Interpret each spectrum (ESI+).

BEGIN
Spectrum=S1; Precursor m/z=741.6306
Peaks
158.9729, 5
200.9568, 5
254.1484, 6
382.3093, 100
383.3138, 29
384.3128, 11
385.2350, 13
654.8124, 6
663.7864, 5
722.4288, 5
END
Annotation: Ion formula probably C48H82N2NaO2+. Another ion of the same compound would help confirm this. tR 9.7 min.
Peak assignments: m/z 254.1484 C15H21NNaO+

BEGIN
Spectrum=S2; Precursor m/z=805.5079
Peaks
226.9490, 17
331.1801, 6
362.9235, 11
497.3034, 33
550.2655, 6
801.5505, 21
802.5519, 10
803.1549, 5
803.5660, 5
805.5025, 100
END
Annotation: Ion formula probably C43H74NaO12+. A better scan would help confirm this. tR 9.9 min.

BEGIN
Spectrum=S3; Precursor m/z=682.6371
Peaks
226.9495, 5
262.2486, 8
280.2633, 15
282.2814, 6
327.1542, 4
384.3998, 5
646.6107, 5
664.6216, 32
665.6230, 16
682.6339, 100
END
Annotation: Tentatively the lipid Cer 42:1;O4 (C42H83NO5, [M+H]+). tR 10.0 min.

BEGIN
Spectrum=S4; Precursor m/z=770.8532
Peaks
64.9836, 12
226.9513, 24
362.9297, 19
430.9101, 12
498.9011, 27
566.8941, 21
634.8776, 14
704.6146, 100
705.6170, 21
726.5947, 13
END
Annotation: Reads as salt cluster ion (C11H7O18F6Na10+). A better scan would help confirm this. tR 10.3 min.

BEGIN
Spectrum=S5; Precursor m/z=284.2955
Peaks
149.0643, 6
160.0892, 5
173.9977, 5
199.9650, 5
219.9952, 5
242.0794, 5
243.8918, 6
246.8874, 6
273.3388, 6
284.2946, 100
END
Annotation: Ion formula probably C18H38NO+. tR 10.3 min.

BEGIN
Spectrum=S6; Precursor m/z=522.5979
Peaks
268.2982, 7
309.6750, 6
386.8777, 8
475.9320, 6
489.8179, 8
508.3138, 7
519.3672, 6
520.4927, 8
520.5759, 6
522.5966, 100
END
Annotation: Ion formula probably C36H76N+. A better scan would help confirm this. tR 10.4 min.

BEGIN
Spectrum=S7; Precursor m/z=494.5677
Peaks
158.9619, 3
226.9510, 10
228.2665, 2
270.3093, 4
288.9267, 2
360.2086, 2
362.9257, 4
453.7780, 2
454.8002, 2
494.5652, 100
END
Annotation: Ion formula probably C34H72N+. A better scan would help confirm this. tR 10.5 min.

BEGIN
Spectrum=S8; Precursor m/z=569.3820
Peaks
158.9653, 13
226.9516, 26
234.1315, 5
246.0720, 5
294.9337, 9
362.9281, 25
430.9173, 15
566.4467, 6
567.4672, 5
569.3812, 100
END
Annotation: Ion formula probably C33H54NaO6+. Another ion of the same compound would help confirm this. tR 10.5 min.

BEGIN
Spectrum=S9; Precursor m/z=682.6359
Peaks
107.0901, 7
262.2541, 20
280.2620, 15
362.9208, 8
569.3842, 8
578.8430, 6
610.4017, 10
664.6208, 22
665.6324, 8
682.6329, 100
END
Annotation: Tentatively the lipid Cer 42:1;O4 (C42H83NO5, [M+H]+). tR 10.6 min.

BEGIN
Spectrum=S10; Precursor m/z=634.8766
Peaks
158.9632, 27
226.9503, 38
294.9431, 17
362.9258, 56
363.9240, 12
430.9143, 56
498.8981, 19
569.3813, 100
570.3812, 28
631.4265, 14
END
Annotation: Likely inorganic or metal-containing ion. A better scan would help confirm this. tR 10.6 min.

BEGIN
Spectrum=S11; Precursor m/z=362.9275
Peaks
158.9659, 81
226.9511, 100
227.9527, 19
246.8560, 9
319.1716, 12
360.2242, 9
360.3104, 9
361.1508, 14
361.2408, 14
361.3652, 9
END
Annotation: Likely inorganic or metal-containing ion. tR 10.6 min.

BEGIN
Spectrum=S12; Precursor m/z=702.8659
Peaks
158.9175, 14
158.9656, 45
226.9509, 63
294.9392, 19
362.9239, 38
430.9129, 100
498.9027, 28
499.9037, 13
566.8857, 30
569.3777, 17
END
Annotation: Reads as salt cluster ion (C10H6O16F6Na9+). A better scan would help confirm this. tR 10.8 min.

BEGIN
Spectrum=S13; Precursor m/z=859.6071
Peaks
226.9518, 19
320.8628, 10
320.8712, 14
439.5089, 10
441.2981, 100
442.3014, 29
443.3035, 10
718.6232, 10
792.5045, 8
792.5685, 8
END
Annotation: The ion is C52H84NaO8+. A better scan would help confirm this. tR 10.9 min.

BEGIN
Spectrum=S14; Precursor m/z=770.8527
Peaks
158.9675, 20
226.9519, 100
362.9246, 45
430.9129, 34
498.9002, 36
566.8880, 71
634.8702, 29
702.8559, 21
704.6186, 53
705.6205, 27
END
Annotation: Reads as salt cluster ion (C11H7O18F6Na10+). A better scan would help confirm this. tR 10.9 min.

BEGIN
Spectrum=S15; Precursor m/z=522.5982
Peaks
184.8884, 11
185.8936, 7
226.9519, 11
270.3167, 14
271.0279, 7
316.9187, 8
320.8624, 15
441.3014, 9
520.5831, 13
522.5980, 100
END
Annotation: Ion formula probably C36H76N+. tR 11.0 min.

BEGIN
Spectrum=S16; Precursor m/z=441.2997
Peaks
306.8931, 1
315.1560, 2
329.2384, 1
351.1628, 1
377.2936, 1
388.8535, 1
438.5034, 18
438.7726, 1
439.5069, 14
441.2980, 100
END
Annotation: Ion formula probably C26H42NaO4+. tR 11.0 min.

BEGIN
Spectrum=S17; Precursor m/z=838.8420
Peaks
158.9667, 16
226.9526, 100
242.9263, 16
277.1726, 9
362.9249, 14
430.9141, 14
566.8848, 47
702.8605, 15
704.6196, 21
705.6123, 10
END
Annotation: Reads as salt cluster ion (C12H8O20F6Na11+). A better scan would help confirm this. tR 11.1 min.

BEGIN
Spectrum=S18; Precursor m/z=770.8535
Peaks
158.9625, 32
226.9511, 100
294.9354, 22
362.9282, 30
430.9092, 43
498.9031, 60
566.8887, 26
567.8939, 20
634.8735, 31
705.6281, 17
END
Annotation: Reads as salt cluster ion (C11H7O18F6Na10+). A better scan would help confirm this. tR 11.4 min.

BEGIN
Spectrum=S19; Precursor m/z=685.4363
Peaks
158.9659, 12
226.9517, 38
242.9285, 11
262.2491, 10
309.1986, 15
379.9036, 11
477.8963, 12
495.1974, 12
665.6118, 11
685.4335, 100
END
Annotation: The ion is C42H63NaO4P+. Another ion of the same compound would help confirm this. tR 11.5 min.

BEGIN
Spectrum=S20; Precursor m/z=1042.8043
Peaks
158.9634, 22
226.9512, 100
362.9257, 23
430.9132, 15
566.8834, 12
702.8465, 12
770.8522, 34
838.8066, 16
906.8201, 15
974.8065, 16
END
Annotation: Ion formula probably C64H109NNaO8+. Another ion of the same compound would help confirm this. Much of the strong signal is not assigned to this ion. tR 11.5 min.

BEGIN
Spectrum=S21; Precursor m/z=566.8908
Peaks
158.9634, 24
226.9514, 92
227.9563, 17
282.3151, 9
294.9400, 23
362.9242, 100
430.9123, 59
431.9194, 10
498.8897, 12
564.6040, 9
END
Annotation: Likely inorganic or metal-containing ion. tR 11.5 min.

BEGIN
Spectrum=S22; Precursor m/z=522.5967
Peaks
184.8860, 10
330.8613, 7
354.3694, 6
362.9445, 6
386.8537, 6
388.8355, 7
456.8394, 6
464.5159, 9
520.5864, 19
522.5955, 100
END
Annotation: Ion formula probably C36H76N+. tR 11.5 min.

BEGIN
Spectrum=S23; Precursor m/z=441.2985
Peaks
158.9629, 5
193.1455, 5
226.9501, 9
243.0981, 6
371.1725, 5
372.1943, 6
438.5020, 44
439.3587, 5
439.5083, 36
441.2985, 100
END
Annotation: The ion is C26H42NaO4+. A better scan would help confirm this. tR 11.6 min.

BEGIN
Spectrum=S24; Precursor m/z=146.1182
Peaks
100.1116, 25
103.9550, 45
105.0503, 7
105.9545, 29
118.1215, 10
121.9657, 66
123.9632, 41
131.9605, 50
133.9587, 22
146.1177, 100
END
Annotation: Likely inorganic or metal-containing ion. tR 11.7 min.

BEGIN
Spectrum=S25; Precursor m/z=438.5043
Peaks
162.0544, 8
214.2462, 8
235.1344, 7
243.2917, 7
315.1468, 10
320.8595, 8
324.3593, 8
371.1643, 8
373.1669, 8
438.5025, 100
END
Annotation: Ion formula probably C30H64N+. A better scan would help confirm this. tR 11.8 min.

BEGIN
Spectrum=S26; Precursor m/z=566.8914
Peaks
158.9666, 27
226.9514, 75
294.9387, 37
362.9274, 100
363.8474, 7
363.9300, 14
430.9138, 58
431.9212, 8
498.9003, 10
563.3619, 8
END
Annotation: Likely inorganic or metal-containing ion. tR 12.0 min.

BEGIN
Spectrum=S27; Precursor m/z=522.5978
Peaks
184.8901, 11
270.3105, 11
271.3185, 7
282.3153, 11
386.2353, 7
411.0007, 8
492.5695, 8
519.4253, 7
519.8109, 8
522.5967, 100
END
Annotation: Ion formula probably C36H76N+. tR 12.0 min.

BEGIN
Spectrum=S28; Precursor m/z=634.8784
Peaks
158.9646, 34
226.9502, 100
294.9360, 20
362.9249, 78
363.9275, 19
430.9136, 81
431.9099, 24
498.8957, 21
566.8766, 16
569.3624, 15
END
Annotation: Likely inorganic or metal-containing ion. tR 12.1 min.

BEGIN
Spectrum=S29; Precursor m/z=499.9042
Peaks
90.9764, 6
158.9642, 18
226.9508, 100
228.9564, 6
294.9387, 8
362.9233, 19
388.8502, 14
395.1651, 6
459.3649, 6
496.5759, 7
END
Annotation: Likely inorganic or metal-containing ion. tR 12.1 min.

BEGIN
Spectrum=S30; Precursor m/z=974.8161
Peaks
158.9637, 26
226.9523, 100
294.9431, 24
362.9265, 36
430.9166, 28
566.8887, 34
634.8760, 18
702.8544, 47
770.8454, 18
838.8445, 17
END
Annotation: Ion formula probably C63H108NO6+. Much of the strong signal is not assigned to this ion. tR 12.2 min.

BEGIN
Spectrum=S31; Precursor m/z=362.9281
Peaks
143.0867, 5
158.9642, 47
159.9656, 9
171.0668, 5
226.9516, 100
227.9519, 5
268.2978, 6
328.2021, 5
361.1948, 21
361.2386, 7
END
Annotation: Likely inorganic or metal-containing ion. tR 12.2 min.

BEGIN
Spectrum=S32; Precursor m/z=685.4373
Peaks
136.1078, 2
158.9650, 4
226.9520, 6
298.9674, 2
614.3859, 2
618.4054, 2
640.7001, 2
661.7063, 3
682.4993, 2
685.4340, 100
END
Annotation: Ion formula probably C42H63NaO4P+. Another ion of the same compound would help confirm this. tR 12.3 min.

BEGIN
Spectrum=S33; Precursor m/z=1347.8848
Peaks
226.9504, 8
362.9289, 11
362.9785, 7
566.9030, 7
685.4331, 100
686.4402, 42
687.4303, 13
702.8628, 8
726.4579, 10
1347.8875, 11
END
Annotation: Ion formula probably C84H126NaO8P2+. Another ion of the same compound would help confirm this. Much of the strong signal is not assigned to this ion. tR 12.3 min.

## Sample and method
Sample origin: Cyanobacteria
Mass spectrometer: maXis
Preparation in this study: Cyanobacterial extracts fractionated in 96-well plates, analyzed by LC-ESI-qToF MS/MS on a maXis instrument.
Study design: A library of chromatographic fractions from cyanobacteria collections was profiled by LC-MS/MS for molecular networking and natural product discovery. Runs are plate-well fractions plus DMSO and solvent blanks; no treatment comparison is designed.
Method: LC-ESI-qToF MS/MS, maXis
Title: Cyanobacteria
